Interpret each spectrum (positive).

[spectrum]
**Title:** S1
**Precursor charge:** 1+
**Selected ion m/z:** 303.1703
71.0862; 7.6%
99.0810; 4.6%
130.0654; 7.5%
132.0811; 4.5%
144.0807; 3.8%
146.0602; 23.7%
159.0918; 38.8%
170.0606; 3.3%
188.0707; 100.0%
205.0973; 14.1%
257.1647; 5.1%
C17H23N2O3+; most likely C17H22N2O3 as [M+H]+. No structure assigned. Elutes at 215 s.
Assigned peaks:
71.0862: C5H11+
99.0810: C6H11O+
130.0654: C9H8N+
132.0811: C9H10N+
146.0602: C9H8NO+
159.0918: C10H11N2+
188.0707: C11H10NO2+
205.0973: C11H13N2O2+ (loss of C6H10O)
257.1647: C16H21N2O+ (loss of CH2O2)
Chance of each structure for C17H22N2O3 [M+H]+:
2-(hexanoylamino)-3-(1H-indol-3-yl)propanoic acid, CCCCCC(=O)NC(Cc1c[nH]c2ccccc12)C(=O)O (in silico): 9%
3-(1H-indol-3-yl)-2-(3-methylpentanoylamino)propanoic acid, CCC(C)CC(=O)NC(Cc1c[nH]c2ccccc12)C(=O)O: 8%
CC(C)C(C)C(=O)NC(Cc1c[nH]c2ccccc12)C(=O)O: 7%
other: 76%

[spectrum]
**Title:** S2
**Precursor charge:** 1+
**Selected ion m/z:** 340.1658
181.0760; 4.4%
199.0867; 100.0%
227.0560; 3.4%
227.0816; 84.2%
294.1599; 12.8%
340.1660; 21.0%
Tentatively Cc1nc(C(=O)NC(CC(C)C)C(=O)O)cc2c1[nH]c1ccccc12 or a related isomer (C19H21N3O3, [M+H]+). Class: Harmala alkaloids. Elutes at 220 s.
Assigned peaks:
181.0760: C12H9N2+
199.0867: C12H11N2O+
227.0816: C13H11N2O2+
294.1599: C18H20N3O+ (loss of CH2O2)
340.1660: precursor
Chance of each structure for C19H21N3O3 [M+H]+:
CCC(C)C(NC(=O)c1cc2c([nH]c3ccccc32)c(C)n1)C(=O)O: 30%
Cc1nc(C(=O)NC(CC(C)C)C(=O)O)cc2c1[nH]c1ccccc12: 30%
other: 40%

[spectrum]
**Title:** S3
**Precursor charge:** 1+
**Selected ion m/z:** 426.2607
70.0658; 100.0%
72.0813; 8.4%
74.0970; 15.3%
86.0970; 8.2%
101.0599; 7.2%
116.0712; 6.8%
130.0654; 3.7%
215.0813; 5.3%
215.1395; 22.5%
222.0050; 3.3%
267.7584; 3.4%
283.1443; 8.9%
Low-mass fragments fit 116.0712 C5H10NO2+, 101.0599 C5H9O2+, 86.0970 C5H12N+, 74.0970 C4H12N+, 72.0813 C4H10N+. Elutes at 220 s.

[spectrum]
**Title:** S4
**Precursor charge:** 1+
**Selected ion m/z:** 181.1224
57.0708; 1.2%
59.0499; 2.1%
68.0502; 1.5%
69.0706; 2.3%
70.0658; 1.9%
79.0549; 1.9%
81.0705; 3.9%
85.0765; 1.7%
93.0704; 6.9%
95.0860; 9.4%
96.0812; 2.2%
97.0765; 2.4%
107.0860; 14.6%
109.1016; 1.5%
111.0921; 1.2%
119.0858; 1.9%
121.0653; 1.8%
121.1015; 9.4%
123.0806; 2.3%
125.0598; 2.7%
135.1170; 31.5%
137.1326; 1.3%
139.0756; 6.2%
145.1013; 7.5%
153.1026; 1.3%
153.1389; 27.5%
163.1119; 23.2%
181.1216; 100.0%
Tentatively Dihydroactinidiolide, CC1(C)CCCC2(C)OC(=O)C=C12 (C11H16O2, [M+H]+). Class: Benzofurans. Elutes at 210 s.
Assigned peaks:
59.0499: C3H7O+
69.0706: C5H9+
79.0549: C6H7+
81.0705: C6H9+
93.0704: C7H9+ (loss of C4H8O2)
95.0860: C7H11+ (loss of C4H6O2)
107.0860: C8H11+ (loss of C3H6O2)
109.1016: C8H13+ (loss of C3H4O2)
119.0858: C9H11+ (loss of C2H6O2)
121.0653: C8H9O+ (loss of C3H8O)
121.1015: C9H13+ (loss of C2H4O2)
123.0806: C8H11O+ (loss of C3H6O)
125.0598: C7H9O2+ (loss of C4H8)
135.1170: C10H15+ (loss of CH2O2)
137.1326: C10H17+ (loss of CO2)
139.0756: C8H11O2+ (loss of C3H6)
145.1013: C11H13+ (loss of 2 H2O)
163.1119: C11H15O+ (loss of H2O)
181.1216: precursor
Chance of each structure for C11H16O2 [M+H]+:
Dihydroactinidiolide, CC1(C)CCCC2(C)OC(=O)C=C12: 57%
2-(3,3-dimethyl-2-bicyclo[2.2.1]heptanylidene)acetic acid, CC1(C)C(=CC(=O)O)C2CCC1C2: 3%
other: 40%

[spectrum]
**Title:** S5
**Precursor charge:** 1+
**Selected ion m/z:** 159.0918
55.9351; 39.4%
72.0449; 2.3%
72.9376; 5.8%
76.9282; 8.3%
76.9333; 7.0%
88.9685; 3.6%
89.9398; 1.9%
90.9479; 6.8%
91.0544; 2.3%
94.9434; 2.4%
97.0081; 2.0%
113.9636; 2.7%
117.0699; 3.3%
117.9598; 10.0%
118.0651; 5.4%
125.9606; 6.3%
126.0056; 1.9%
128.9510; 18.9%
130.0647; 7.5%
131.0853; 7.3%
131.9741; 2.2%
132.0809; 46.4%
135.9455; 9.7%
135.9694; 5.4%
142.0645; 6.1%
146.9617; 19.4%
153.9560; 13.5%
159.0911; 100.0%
C10H11N2+; most likely C10H10N2 as [M+H]+. No structure assigned. Elutes at 214 s.

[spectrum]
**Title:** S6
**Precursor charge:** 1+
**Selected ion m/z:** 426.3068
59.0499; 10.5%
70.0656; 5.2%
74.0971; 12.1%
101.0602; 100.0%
C20H44NO8+; most likely C20H40O8 as [M+NH4]+. No structure assigned. A better scan would help confirm this. Elutes at 214 s.
Assigned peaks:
59.0499: C3H7O+
101.0602: C5H9O2+

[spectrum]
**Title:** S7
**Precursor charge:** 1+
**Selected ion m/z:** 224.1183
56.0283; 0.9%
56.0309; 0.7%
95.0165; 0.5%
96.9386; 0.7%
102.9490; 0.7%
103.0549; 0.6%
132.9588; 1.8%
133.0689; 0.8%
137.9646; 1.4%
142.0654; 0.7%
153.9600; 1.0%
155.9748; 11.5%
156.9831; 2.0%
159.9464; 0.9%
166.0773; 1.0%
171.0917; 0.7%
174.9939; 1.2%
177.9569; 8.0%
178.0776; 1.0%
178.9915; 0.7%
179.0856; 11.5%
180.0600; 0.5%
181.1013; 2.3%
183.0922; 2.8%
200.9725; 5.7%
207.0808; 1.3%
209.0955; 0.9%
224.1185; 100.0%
Tentative composition C14H14N3+. Elutes at 217 s.

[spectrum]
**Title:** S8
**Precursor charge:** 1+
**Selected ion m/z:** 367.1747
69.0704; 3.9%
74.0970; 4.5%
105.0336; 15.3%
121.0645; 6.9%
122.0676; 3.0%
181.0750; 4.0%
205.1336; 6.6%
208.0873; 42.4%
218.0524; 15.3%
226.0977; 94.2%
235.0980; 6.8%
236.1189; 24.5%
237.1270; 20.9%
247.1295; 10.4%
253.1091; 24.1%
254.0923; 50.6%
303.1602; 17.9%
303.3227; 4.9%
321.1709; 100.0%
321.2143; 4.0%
Neutral losses: CH2O2 to 321.1709, CH2O2 + H2O to 303.1602. Elutes at 213 s.

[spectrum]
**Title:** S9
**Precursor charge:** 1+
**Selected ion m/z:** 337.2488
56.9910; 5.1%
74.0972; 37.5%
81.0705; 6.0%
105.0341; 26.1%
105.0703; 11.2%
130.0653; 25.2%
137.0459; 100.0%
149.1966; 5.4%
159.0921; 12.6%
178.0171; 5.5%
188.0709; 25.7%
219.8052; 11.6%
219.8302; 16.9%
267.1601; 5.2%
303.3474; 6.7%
Low-mass fragments fit 137.0459 C5H5N4O+, 130.0653 C9H8N+, 105.0703 C8H9+, 81.0705 C6H9+. Possible markers: 130.0653 (indole methylene). Elutes at 218 s.

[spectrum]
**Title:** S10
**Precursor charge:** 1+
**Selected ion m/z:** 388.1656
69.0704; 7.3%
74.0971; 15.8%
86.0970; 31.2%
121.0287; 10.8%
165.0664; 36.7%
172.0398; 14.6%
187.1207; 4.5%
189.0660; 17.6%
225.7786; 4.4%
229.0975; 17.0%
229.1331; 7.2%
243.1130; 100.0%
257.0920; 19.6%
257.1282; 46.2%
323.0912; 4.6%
Low-mass fragments fit 86.0970 C5H12N+, 74.0971 C4H12N+, 69.0704 C5H9+. Possible markers: 86.0970 (leucine or isoleucine immonium). Elutes at 211 s.

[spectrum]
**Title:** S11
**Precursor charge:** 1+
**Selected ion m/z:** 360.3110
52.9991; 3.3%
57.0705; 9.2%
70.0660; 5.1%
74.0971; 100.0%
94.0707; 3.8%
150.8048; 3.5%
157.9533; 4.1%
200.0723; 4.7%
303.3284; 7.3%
Tentative composition C20H42NO4+. Elutes at 219 s.
Assigned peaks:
57.0705: C4H9+
70.0660: C4H8N+
74.0971: C4H12N+

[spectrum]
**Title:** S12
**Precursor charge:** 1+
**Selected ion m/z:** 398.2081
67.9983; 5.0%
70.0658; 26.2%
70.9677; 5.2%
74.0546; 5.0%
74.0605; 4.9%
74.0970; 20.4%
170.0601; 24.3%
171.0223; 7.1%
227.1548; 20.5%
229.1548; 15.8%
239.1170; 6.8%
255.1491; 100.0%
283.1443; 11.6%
Low-mass fragments fit 74.0970 C4H12N+. Ranked ion formulas (unconfirmed): C22H28N3O4+ (score 0.36, explains 66%). Elutes at 219 s.

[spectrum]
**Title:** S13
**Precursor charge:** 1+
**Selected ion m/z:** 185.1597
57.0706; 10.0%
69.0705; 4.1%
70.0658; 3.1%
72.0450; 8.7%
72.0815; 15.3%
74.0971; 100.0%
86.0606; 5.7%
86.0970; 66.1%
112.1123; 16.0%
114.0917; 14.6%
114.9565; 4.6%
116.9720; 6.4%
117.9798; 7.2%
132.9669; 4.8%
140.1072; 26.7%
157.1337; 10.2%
Unassigned. Elutes at 210 s.

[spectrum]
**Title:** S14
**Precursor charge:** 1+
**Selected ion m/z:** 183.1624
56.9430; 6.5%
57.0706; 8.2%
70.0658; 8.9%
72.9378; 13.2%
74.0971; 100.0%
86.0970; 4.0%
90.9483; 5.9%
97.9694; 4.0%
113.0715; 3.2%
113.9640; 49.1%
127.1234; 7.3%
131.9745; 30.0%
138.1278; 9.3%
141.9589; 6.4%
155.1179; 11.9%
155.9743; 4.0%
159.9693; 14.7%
Low-mass fragments fit 138.1278 C9H16N+, 127.1234 C7H15N2+. Elutes at 216 s.

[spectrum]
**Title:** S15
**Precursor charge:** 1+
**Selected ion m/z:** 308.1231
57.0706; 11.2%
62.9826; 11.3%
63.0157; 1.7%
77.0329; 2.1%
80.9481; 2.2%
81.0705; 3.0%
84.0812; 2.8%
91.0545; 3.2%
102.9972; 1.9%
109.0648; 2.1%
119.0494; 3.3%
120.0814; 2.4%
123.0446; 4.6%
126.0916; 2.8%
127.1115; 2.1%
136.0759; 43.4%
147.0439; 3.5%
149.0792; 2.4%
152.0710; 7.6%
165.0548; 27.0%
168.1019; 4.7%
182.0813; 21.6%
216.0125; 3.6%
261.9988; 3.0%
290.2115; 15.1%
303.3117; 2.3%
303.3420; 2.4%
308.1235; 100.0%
Low-mass fragments fit 152.0710 C8H10NO2+, 136.0759 C8H10NO+, 126.0916 C7H12NO+, 123.0446 C7H7O2+, 120.0814 C8H10N+, 91.0545 C7H7+, 84.0812 C5H10N+. Possible markers: 136.0759 (tyrosine immonium). Ranked ion formulas (unconfirmed): C10H24NNaO6P+ (score 0.13, explains 64%). Elutes at 217 s.

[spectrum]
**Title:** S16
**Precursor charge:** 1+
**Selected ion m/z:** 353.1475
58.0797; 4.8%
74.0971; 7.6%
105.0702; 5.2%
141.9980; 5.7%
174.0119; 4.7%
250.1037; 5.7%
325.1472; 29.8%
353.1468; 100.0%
Composition C18H22N2NaO4+; not identified further. Another ion of the same compound would help confirm this. Elutes at 215 s.

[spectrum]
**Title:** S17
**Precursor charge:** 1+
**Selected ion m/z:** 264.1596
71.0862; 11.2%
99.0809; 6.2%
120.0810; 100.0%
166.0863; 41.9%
Tentatively 2-(4-methylpentanoylamino)-3-phenylpropanoic acid, CC(C)CCC(=O)NC(Cc1ccccc1)C(=O)O or a related isomer (C15H21NO3, [M+H]+). Class: Carboxylic acids and derivatives. Elutes at 217 s.
Assigned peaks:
71.0862: C5H11+
99.0809: C6H11O+
120.0810: C8H10N+
166.0863: C9H12NO2+ (loss of C6H10O)
Chance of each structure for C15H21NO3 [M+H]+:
Phe-C6:0, CCCCCC(=O)NC(Cc1ccccc1)C(=O)O: 10%
2-(4-methylpentanoylamino)-3-phenylpropanoic acid, CC(C)CCC(=O)NC(Cc1ccccc1)C(=O)O: 7%
other: 83%

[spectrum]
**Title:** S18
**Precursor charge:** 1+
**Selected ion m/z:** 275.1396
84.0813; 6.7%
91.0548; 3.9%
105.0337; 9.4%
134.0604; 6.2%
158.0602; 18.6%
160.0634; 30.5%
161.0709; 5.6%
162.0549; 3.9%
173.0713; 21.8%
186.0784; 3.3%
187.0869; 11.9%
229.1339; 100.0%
Probably not a sample metabolite as such: calcium adduct ion, CaC9H23N4O3+. Elutes at 218 s.

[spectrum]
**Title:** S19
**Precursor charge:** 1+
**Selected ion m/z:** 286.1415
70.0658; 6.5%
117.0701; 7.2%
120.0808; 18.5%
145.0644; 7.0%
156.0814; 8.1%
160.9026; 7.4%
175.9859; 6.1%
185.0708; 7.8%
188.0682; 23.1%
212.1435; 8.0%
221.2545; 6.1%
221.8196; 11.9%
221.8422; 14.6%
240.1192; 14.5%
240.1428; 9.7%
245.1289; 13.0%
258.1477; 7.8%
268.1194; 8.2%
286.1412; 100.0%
Tentative composition C15H21NNaO3+. Elutes at 217 s.

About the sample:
Source: Bacillus subtilis
Treatment: asulam
Study: ChemProp2-Xenobiotic Metabolism
